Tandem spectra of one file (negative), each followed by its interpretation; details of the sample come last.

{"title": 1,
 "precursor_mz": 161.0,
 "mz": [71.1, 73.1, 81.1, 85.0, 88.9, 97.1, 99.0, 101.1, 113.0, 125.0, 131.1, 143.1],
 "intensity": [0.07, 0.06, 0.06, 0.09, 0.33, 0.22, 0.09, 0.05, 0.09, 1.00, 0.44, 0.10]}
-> Best ion formula, uncertain: C6H3Cl2O-. Possibly formed in the source. RT 16.9 min. CE 35.

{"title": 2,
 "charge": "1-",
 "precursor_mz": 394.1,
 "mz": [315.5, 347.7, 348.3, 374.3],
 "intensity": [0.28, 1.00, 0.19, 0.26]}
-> Best ion formula, uncertain: C17H20N3O6S-. Another ion of the same compound would help confirm this. RT 15.8 min. CE 35.

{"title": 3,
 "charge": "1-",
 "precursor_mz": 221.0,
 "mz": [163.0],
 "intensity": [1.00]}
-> Ion formula C8H5Cl2O3-; adduct and structure open. The selected precursor is its M+2 isotope peak. RT 18.0 min. CE 35.

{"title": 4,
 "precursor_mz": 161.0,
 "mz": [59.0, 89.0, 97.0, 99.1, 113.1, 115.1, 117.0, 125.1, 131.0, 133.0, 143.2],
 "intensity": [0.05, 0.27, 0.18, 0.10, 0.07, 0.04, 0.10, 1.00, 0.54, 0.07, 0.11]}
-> Best ion formula, uncertain: C6H3Cl2O-. Possibly formed in the source. RT 19.5 min. CE 35.

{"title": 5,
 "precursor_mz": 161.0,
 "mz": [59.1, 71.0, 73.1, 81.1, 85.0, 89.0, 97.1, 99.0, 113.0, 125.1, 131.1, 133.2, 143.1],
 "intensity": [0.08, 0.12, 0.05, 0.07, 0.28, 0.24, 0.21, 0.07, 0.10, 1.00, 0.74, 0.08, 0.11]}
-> Best ion formula, uncertain: C6H3Cl2O-. Possibly formed in the source. RT 18.8 min. CE 35.

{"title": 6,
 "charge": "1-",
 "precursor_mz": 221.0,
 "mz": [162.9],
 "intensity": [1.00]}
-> Best ion formula, uncertain: C8H5Cl2O3-. The selected precursor is its M+2 isotope peak. RT 18.8 min. CE 35.

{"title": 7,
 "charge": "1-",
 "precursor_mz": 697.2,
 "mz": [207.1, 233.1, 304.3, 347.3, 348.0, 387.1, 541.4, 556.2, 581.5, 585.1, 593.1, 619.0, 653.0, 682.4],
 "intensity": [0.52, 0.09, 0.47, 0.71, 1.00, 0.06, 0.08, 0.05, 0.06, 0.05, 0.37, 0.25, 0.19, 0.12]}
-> [2M-H]- of C16H19N3O4S; a weak lead is Ampicillin, CC1(C)SC2C(NC(=O)C(N)c3ccccc3)C(=O)N2C1C(=O)O or something close to it. Another ion of the same compound would help confirm this. RT 17.7 min. CE 35.

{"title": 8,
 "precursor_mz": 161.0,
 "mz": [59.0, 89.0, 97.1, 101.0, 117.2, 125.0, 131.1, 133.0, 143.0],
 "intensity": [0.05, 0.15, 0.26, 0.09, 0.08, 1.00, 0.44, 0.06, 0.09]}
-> Best ion formula, uncertain: C6H3Cl2O-. Possibly formed in the source. RT 16.1 min. CE 35.

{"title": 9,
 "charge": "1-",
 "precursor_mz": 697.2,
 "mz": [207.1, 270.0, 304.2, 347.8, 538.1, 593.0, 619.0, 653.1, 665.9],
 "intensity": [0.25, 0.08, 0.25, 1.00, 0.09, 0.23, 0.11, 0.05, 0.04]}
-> Best ion formula, uncertain: C32H37N6O8S2-. Another ion of the same compound would help confirm this. RT 15.0 min. CE 35.

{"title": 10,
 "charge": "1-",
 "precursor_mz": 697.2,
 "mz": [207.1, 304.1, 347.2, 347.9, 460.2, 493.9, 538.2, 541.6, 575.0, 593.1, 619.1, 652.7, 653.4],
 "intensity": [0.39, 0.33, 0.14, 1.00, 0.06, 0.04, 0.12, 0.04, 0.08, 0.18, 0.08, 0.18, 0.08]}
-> Best ion formula, uncertain: C32H37N6O8S2-. Another ion of the same compound would help confirm this. RT 18.7 min. CE 35.

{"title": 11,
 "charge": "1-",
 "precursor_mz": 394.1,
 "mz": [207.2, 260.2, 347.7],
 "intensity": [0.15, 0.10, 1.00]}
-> Best ion formula, uncertain: C17H20N3O6S-. Another ion of the same compound would help confirm this. RT 18.8 min. CE 35.

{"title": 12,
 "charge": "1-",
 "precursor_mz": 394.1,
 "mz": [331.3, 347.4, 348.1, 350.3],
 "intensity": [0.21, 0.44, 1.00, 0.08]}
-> Best ion formula, uncertain: C17H20N3O6S-. Another ion of the same compound would help confirm this. RT 17.5 min. CE 35.

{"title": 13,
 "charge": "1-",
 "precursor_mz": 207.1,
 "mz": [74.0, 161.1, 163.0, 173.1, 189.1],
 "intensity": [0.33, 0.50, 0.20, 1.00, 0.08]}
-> Best ion formula, uncertain: C10H11N2OS-. Possibly formed in the source. RT 15.5 min. CE 35.

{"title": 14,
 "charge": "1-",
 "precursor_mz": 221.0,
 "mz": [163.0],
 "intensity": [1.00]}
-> [M-H]- of C8H6Cl2O3; a weak lead is 2,4-Dichlorophenoxyacetic acid, O=C(O)COc1ccc(Cl)cc1Cl or something close to it. The selected precursor is its M+2 isotope peak. RT 19.5 min. CE 35.

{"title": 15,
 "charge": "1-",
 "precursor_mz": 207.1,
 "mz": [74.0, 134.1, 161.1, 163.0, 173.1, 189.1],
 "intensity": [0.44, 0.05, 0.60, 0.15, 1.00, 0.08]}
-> Best ion formula, uncertain: C10H11N2OS-. Possibly formed in the source. RT 18.8 min. CE 35.

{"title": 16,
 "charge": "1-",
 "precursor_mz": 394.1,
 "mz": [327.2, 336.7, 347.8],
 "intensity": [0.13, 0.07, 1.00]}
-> Best ion formula, uncertain: C17H20N3O6S-. Another ion of the same compound would help confirm this. RT 16.5 min. CE 35.

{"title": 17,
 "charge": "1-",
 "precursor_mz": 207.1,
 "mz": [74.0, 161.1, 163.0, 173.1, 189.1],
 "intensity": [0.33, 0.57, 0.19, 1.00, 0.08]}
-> Best ion formula, uncertain: C10H11N2OS-. Possibly formed in the source. RT 17.6 min. CE 35.

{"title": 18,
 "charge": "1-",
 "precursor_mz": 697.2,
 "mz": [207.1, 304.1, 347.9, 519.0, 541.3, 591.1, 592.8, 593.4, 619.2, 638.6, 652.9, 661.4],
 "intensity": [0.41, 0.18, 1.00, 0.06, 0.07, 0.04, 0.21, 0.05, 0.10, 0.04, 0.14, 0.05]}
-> [2M-H]- of C16H19N3O4S; a weak lead is Ampicillin, CC1(C)SC2C(NC(=O)C(N)c3ccccc3)C(=O)N2C1C(=O)O or something close to it. Another ion of the same compound would help confirm this. RT 19.3 min. CE 35.

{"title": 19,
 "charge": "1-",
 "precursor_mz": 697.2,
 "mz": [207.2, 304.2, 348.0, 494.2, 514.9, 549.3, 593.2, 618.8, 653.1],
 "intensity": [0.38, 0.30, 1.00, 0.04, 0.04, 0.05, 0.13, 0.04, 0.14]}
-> Best ion formula, uncertain: C32H37N6O8S2-. Another ion of the same compound would help confirm this. RT 17.1 min. CE 35.

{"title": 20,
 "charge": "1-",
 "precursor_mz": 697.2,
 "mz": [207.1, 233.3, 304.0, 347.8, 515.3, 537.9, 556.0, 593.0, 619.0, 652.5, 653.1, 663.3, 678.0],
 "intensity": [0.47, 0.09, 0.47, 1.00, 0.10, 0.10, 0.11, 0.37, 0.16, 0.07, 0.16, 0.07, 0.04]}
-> Best ion formula, uncertain: C32H37N6O8S2-. Another ion of the same compound would help confirm this. RT 16.2 min. CE 35.

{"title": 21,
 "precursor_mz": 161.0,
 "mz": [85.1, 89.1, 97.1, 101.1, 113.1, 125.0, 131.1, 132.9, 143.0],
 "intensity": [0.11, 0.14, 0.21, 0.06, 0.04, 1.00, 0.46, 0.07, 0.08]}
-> Best ion formula, uncertain: C6H3Cl2O-. Possibly formed in the source. RT 17.7 min. CE 35.

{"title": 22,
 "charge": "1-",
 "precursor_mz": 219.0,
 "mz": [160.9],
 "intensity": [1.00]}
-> Best ion formula, uncertain: C8H5Cl2O3-. A better scan would help confirm this. RT 19.6 min. CE 35.

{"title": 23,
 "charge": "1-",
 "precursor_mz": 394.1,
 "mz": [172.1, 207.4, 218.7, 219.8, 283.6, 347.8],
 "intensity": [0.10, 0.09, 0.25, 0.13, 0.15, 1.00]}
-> Best ion formula, uncertain: C17H20N3O6S-. Another ion of the same compound would help confirm this. RT 18.7 min. CE 35.

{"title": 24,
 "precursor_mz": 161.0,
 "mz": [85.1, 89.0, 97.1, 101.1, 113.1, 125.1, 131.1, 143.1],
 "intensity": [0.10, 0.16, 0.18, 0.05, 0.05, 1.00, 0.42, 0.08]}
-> Best ion formula, uncertain: C6H3Cl2O-. Possibly formed in the source. RT 15.0 min. CE 35.

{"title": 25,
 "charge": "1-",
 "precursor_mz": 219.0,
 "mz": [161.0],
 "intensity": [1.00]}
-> [M-H]- of C8H6Cl2O3; a weak lead is 2,4-Dichlorophenoxyacetic acid, O=C(O)COc1ccc(Cl)cc1Cl or something close to it. Likely class: Benzene and substituted derivatives. RT 18.8 min. CE 35.
Candidates for C8H6Cl2O3 [M-H]-, with the chance of each: 2,4-Dichlorophenoxyacetic acid, O=C(O)COc1ccc(Cl)cc1Cl 0.35 | something else 0.65

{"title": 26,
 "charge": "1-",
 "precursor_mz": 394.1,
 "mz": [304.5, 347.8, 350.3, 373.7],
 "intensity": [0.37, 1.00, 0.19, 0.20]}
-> Best ion formula, uncertain: C17H20N3O6S-. Another ion of the same compound would help confirm this. RT 15.4 min. CE 35.

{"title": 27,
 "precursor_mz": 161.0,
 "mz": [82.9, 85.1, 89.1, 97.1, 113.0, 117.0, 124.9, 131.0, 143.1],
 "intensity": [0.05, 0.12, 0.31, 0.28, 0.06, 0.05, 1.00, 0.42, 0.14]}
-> Ion formula C6H3Cl2O-; adduct and structure open. Possibly formed in the source. RT 18.3 min. CE 35.

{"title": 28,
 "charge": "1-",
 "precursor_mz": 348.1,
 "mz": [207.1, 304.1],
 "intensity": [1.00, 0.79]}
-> [M-H]- of C16H19N3O4S; a weak lead is Ampicillin, CC1(C)SC2C(NC(=O)C(N)c3ccccc3)C(=O)N2C1C(=O)O or something close to it. A better scan would help confirm this. RT 18.8 min. CE 35.
Candidates for C16H19N3O4S [M-H]-, with the chance of each: Ampicillin, CC1(C)SC2C(NC(=O)C(N)c3ccccc3)C(=O)N2C1C(=O)O 0.56 | CC1(C)SC2CN(NC(=O)Cc3ccccc3)C(=O)N2C1C(=O)O 0.06 | Penicillin T, CC1(C)SC2C(NC(=O)Cc3ccc(N)cc3)C(=O)N2C1C(=O)O 0.06 | cephradine, CC1=C(C(=O)O)N2C(=O)C(NC(=O)C(N)C3=CCC=CC3)C2SC1 0.04 | something else 0.28

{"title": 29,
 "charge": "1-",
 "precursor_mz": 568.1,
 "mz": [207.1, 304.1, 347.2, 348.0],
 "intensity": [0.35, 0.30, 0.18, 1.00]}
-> Tentatively Rebeccamycin, COC1C(CO)OC(n2c3c(Cl)cccc3c3c4c(c5c6cccc(Cl)c6[nH]c5c32)C(O)=NC4=O)C(O)C1O (C27H21Cl2N3O7, [M-H]-). RT 17.8 min. CE 35.

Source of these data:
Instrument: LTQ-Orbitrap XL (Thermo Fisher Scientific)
Run details: blank or medium control
Title: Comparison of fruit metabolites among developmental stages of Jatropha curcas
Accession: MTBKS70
